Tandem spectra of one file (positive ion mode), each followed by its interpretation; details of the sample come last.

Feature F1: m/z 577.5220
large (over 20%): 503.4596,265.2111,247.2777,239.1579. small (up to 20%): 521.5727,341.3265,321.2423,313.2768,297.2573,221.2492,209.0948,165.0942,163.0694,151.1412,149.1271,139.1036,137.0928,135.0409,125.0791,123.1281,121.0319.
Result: Best ion formula, uncertain: C37H69O4+. A better scan would help confirm this. Much of the strong signal is not assigned to this ion. RT = 1733 s

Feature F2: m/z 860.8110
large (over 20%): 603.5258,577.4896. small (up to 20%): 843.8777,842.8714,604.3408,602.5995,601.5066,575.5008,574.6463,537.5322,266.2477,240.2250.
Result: Best ion formula, uncertain: C55H106NO5+. A better scan would help confirm this. Confidence 0.77. RT = 1734 s.
Peaks: 603.5258 C38H69NO4+•
Ranked candidates for C55H105NO5 [M+H]+: CCCCCC=CCCCCCCCC(=O)OCCCCCCCCCCCCCCC(=O)NC(CO)C(O)C=CCCCCCCCCCCCCCCCCCCCC: 5% | CCCCCC=CCCCCCCCC(=O)OCCCCCCCCCCCCCCCCCC(=O)NC(CO)C(O)C=CCCCCCCCCCCCCCCCCC: 4% | CCCCCC=CCCCCCCCC(=O)OCCCCCCCCCCCCCCCC(=O)NC(CO)C(O)C=CCCCCCCCCCCCCCCCCCCC: 4% | CCCCCC=CCCCCCCCC(=O)OCCCCCCCCCCCCCCCCCCCCCCCC(=O)NC(CO)C(O)C=CCCCCCCCCCCC: 4% | CCCCCC=CCCCCCCCC(=O)OCCCCCCCCCCCCCCCCC(=O)NC(CO)C(O)C=CCCCCCCCCCCCCCCCCCC: 4% | something else: 79%

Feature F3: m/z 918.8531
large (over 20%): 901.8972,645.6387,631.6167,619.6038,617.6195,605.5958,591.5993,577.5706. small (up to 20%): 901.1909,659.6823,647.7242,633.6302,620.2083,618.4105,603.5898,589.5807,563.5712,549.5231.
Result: Best ion formula, uncertain: C58H112NO6+. RT = 1735 s

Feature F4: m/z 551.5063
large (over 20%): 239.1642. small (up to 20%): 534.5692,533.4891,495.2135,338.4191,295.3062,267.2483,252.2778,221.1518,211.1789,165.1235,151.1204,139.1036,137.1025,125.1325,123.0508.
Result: Composition C35H67O4+; not identified further. A better scan would help confirm this. RT = 1736 s

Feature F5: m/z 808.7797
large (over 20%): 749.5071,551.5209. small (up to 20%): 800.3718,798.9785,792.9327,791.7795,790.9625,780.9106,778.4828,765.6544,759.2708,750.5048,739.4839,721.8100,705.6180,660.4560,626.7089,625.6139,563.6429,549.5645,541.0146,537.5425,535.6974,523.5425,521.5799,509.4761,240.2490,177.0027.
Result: Best ion formula, uncertain: C51H102NO5+. A better scan would help confirm this. Much of the strong signal is not assigned to this ion. RT = 1736 s

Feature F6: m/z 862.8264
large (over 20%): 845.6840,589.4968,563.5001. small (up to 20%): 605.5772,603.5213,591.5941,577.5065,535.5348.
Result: Best ion formula, uncertain: C55H108NO5+. A better scan would help confirm this. Much of the strong signal is not assigned to this ion. RT = 1736 s

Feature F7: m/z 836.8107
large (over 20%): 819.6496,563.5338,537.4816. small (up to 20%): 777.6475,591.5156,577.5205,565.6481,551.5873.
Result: Best ion formula, uncertain: C53H106NO5+. Much of the strong signal is not assigned to this ion. RT = 1739 s

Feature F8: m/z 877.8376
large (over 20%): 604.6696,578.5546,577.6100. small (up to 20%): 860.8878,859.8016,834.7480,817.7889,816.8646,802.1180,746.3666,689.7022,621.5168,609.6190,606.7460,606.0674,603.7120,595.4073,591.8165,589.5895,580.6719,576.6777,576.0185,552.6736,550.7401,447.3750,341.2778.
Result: Best ion formula, uncertain: C55H109N2O5+. RT = 1740 s

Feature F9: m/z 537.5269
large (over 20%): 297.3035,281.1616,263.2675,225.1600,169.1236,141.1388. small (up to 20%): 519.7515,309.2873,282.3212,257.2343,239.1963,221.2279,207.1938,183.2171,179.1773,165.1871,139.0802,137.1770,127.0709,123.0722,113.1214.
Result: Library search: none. No confident formula. Low-mass fragments fit 169.1236 C10H17O2+, 141.1388 C8H17N2+. RT = 1740 s

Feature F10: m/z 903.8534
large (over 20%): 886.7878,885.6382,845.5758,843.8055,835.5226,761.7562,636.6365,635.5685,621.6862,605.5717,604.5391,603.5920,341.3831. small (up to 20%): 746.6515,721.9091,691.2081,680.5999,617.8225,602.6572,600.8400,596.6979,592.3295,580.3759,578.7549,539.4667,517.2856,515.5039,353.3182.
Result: Best ion formula, uncertain: C57H111N2O5+. Another ion of the same compound would help confirm this. RT = 1741 s

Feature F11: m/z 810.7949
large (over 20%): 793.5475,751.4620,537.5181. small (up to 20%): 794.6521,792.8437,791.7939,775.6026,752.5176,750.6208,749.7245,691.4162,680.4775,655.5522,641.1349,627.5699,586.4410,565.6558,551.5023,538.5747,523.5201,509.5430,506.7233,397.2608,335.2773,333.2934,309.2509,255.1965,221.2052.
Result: Best ion formula, uncertain: C51H104NO5+. Much of the strong signal is not assigned to this ion. RT = 1742 s

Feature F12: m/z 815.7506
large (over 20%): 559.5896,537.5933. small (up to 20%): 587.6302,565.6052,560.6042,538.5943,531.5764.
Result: Best ion formula, uncertain: C51H100NaO5+. Another ion of the same compound would help confirm this. RT = 1744 s

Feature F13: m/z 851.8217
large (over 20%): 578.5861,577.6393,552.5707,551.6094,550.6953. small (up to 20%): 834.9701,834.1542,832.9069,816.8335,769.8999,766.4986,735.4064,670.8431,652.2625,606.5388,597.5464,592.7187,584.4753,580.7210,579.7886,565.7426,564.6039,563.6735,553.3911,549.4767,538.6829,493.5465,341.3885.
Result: Best ion formula, uncertain: C53H107N2O5+. A better scan would help confirm this. RT = 1744 s

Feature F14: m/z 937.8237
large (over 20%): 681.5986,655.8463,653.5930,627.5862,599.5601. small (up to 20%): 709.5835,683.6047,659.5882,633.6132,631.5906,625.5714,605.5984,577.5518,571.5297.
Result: Composition C59H110NaO6+; not identified further. A better scan would help confirm this. RT = 1747 s

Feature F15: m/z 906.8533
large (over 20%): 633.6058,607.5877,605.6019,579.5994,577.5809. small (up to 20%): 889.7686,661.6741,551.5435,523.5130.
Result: Best ion formula, uncertain: C57H112NO6+. A better scan would help confirm this. RT = 1748 s

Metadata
Species: Homo sapiens
Instrument: LTQ Orbitrap Velos
Preparation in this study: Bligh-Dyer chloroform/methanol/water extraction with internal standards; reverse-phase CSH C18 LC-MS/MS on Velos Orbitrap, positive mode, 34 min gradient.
Strain: HEK293T
Material: cells
Time: 48 h
Treatment: viral protein orf7a plasmid
Project: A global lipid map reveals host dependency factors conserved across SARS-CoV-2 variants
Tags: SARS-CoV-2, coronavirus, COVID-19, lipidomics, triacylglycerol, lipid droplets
